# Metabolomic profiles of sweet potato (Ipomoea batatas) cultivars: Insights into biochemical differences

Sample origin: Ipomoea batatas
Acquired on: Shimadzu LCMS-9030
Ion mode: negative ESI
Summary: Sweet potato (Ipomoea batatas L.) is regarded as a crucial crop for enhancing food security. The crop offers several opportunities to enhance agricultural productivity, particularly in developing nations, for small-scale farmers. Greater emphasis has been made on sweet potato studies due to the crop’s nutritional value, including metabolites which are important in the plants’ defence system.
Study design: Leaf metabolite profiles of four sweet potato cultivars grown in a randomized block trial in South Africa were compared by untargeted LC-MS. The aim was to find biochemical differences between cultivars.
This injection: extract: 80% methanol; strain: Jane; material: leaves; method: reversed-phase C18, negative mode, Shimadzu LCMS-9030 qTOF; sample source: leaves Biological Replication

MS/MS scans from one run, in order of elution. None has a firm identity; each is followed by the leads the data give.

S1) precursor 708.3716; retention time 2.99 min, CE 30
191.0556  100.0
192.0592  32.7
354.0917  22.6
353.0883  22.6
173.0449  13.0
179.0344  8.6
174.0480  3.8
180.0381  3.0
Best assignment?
Not annotated. The spectrum may be mixed.

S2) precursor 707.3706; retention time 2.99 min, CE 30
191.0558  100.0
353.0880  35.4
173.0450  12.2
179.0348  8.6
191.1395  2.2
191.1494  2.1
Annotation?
Tentative formulas, best first: C43H51N2O7- (score 0.11, explains 95%). The spectrum may be mixed.

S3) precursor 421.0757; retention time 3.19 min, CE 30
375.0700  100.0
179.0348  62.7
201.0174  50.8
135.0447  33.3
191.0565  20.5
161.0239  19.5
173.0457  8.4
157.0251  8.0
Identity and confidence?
Tentative formulas, best first: C15H21N2O8S2- (score 0.20, explains 100%). Mass differences fit CH2O2 to 375.0700.

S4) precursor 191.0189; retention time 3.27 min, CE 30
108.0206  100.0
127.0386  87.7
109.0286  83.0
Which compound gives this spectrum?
Ion formula C6H7O7-; adduct and structure open. A better scan would help confirm this. The spectrum may be mixed.

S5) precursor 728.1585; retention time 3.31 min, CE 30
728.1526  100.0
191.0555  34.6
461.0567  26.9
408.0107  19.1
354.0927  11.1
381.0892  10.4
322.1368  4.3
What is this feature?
Unknown.

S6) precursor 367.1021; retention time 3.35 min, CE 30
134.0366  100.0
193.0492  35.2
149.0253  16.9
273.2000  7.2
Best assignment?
Tentatively 3-O-Feruloylquinic acid, COc1cc(C=CC(=O)OC2CC(O)(C(=O)O)CC(O)C2O)ccc1O (C17H20O9, [M-H]-).
Peak assignments: 134.0366 C8H6O2-•; 193.0492 C10H9O4- loss of C7H10O5
Chance of each structure for C17H20O9 [M-H]-: 3-O-Feruloylquinic acid, COc1cc(C=CC(=O)OC2CC(O)(C(=O)O)CC(O)C2O)ccc1O (0.53); COc1ccc(C=CC(=O)OC2CC(O)(C(=O)O)CC(O)C2O)cc1O (0.15); 4-Feruloylquinic acid, COc1cc(C=CC(=O)OC2C(O)CC(O)(C(=O)O)CC2O)ccc1O (0.13); COc1ccc(C=CC(=O)OC2C(O)CC(O)(C(=O)O)CC2O)cc1O (0.04); COC(=O)C1OCC(OC(=O)C=Cc2ccc(O)c(OC)c2)C(O)C1O (0.04); none of these (0.11)

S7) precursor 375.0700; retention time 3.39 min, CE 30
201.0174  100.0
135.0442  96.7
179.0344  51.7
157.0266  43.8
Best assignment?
Likely Chlorogenic Acid, O=C(C=Cc1ccc(O)c(O)c1)OC1CC(O)(C(=O)O)CC(O)C1O (C16H18O9, [M+Na-2H]-). Likely class: Cinnamic acids and derivatives. Another ion of the same compound would help confirm this.
Peak assignments: 135.0442 C8H7O2-; 157.0266 C8H6NaO2-; 179.0344 C9H7O4- caffeate; 201.0174 C9H6NaO4- loss of C7H10O5

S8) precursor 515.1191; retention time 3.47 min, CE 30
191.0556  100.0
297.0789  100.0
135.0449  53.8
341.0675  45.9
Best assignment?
[M-H]- of C25H24O12; a weak lead is Isochlorogenic acid A, O=C(C=Cc1ccc(O)c(O)c1)OC1CC(O)(C(=O)O)CC(OC(=O)C=Cc2ccc(O)c(O)c2)C1O or something close to it.
Peak assignments: 135.0449 C8H7O2-; 191.0556 C7H11O6-; 341.0675 C18H13O7- loss of C7H10O5
Chance of each structure for C25H24O12 [M-H]-: Isochlorogenic acid A, O=C(C=Cc1ccc(O)c(O)c1)OC1CC(O)(C(=O)O)CC(OC(=O)C=Cc2ccc(O)c(O)c2)C1O (0.36); none of these (0.64)
